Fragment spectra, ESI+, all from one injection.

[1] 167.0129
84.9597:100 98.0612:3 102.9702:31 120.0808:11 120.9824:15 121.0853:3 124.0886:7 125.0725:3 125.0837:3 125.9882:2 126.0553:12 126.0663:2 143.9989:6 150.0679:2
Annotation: Likely calcium adduct ion: CaC5H7N2O2+. (p = 0.89). It comes off at 4.5 min.

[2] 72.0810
53.0393:2 55.0186:1 55.0547:43[C4H7+ (loss of NH3)] 56.0500:11[C3H6N+ (loss of CH4)] 56.0584:3 57.0577:10 58.9986:1 59.5215:12 60.9584:3 68.5272:5 72.0810:100[C4H10N+ (precursor)]
Annotation: Likely formula C4H9N ([M+H]+, ion C4H10N+). (p = 0.86). It comes off at 4.5 min.

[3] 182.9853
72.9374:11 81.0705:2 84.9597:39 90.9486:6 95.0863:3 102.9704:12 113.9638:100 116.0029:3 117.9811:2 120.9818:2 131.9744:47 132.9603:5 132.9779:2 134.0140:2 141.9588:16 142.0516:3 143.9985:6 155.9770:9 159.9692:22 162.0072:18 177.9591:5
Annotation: Likely inorganic or metal-containing ion. (p = 0.80). It comes off at 4.5 min.

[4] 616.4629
57.0344:7[C3H5O+] 59.0496:100[C3H7O+] 115.0763:3 117.0911:37[C6H13O2+] 175.1358:14 233.1777:5
Annotation: [M+NH4]+ of C30H62O11, probably PPG (10), CC(O)COC(C)COC(C)COC(C)COC(C)COC(C)COC(C)COC(C)COC(C)COC(C)CO. (p = 0.81). It comes off at 4.5 min.
Chance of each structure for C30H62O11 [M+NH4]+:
PPG (10), CC(O)COC(C)COC(C)COC(C)COC(C)COC(C)COC(C)COC(C)COC(C)COC(C)CO: 81%
CC(O)COC(C)COC(C)COC(C)COC(C)COCC(C)OCC(C)OCC(C)OCC(C)OCC(C)O: 6%
other: 13%

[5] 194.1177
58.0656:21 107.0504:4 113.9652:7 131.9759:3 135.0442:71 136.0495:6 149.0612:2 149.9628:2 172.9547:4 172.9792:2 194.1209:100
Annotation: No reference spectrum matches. Tentative formulas, best first: C11H16NO2+ 0.60. If right, neutral C11H15NO2, [M+H]+. Under C11H16NO2+: main product ions: 135.0442 C8H7O2+, 107.0504 C7H7O+, 58.0656 C3H8N+. Losses from the precursor: C3H9N to 135.0442. It comes off at 4.5 min.

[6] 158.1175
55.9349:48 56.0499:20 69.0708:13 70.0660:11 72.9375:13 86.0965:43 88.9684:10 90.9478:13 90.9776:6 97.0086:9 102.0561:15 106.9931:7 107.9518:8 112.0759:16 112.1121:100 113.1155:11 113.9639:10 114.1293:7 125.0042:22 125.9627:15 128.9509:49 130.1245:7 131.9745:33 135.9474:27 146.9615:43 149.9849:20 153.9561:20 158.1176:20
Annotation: Likely formula C8H15NO2 ([M+H]+, ion C8H16NO2+). Some main peaks are unassigned, so the spectrum may be mixed. It comes off at 4.5 min.

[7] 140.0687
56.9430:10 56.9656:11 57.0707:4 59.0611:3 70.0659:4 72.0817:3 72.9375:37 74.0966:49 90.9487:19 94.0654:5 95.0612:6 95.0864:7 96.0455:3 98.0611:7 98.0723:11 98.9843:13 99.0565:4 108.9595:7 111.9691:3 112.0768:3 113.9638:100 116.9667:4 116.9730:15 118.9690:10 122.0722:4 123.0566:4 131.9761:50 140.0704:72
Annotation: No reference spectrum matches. Formula: undetermined. Fragments with one fitting formula: 98.0611 C5H8NO+, 95.0612 C5H7N2+. It comes off at 4.6 min.

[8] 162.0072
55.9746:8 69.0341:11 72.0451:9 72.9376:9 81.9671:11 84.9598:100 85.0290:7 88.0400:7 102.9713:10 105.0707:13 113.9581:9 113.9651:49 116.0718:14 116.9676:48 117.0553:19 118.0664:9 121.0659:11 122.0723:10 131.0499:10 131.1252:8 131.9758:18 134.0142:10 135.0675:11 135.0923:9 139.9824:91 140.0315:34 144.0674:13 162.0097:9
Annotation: Likely inorganic or metal-containing ion. A better scan would help confirm this. (p = 0.78). It comes off at 4.6 min.

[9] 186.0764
55.9348:14 83.0856:17[C6H11+ (loss of C2HNO4)] 84.0444:39[C4H6NO+ (loss of C4H6O3)] 84.9597:32 85.0288:3 88.0215:68 90.9484:8 98.0611:6[C5H8NO+ (loss of C3H4O3)] 102.9714:7 105.9357:6 114.0558:3 120.9817:4 123.9470:8 124.0409:12 126.0551:100[C6H8NO2+ (loss of C2H4O2)] 127.0595:5 128.9523:8 135.0089:3 135.9468:4 140.0716:3 142.0696:3 144.0658:21[C6H10NO3+ (loss of C2H2O)] 146.9625:5 162.0096:9 163.9398:15 168.0676:10 181.9537:10 186.0764:12[C8H12NO4+ (precursor)]
Annotation: Composition C8H12NO4+; not identified further. A better scan would help confirm this. (p = 0.93). It comes off at 4.6 min.

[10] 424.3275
55.0550:4[C4H7+] 57.0339:100[C3H5O+] 59.0496:33[C3H7O+] 75.9383:4 90.9772:7 99.0814:7[C6H11O+] 115.0766:19[C6H11O2+] 117.0920:5[C6H13O2+] 157.1244:47 158.1281:5
Annotation: [M+NH4]+ of C21H42O7; best candidate, uncertain: C=CCOCC(C)OCC(C)OCC(C)OCC(C)OCC(C)OCC(C)O. Class: Organooxygen compounds. (p = 0.60). It comes off at 4.6 min.
Chance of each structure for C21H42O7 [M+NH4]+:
C=CCOCC(C)OCC(C)OCC(C)OCC(C)OCC(C)OCC(C)O: 60%
C=CCOC(C)COC(C)COC(C)COC(C)COC(C)COC(C)CO (in silico): 3%
other: 37%

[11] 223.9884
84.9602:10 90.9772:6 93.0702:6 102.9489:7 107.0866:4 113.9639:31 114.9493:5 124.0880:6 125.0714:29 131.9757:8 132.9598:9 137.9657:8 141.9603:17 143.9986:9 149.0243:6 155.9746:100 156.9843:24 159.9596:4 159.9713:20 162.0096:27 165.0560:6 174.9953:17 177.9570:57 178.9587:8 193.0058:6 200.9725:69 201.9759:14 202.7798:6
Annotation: Likely inorganic or metal-containing ion. (p = 0.80). It comes off at 4.6 min.

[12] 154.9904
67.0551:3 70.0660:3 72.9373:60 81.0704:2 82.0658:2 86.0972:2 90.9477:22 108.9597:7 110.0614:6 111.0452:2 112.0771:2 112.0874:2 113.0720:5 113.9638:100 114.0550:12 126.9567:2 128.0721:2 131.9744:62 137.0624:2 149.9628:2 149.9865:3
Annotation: Likely inorganic or metal-containing ion. (p = 0.80). It comes off at 4.6 min.

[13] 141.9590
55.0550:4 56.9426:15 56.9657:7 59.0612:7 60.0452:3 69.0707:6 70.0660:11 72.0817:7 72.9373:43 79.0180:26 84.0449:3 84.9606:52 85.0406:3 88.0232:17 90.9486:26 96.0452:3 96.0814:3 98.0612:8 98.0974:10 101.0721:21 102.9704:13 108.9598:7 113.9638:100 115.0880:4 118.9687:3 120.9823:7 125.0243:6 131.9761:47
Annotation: Likely iron adduct ion: FeC3H4NO2+. (p = 0.97). It comes off at 4.6 min.

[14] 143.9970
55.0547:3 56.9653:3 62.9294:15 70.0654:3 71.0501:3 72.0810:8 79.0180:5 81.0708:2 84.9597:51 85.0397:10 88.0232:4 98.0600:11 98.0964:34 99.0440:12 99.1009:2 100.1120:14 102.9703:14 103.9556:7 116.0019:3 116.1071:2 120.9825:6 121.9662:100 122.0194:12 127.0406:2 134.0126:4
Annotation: Likely inorganic or metal-containing ion. A better scan would help confirm this. (p = 0.78). It comes off at 4.6 min.

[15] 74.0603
55.0551:2 56.0500:46[C3H6N+ (loss of H2O)] 57.0339:24[C3H5O+ (loss of NH3)] 57.0709:1 58.0294:4[C2H4NO+ (loss of CH4)] 58.9985:2 59.5215:22 60.0223:1 60.5178:2 60.5205:3 68.5273:7 71.0264:2 71.0294:11 72.0285:1 74.0603:100[C3H8NO+ (precursor)]
Annotation: Likely formula C3H7NO ([M+H]+, ion C3H8NO+). (p = 0.96). It comes off at 4.6 min.
Chance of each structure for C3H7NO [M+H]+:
Aminoacetone, CC(=O)CN: 26%
Propanamide, CCC(N)=O: 4%
3-Aminopropanal, NCCC=O: 3%
other: 67%

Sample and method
MS platform: Q-Exactive
Run type: blank
Dataset: Mouse Fecal Metabolites
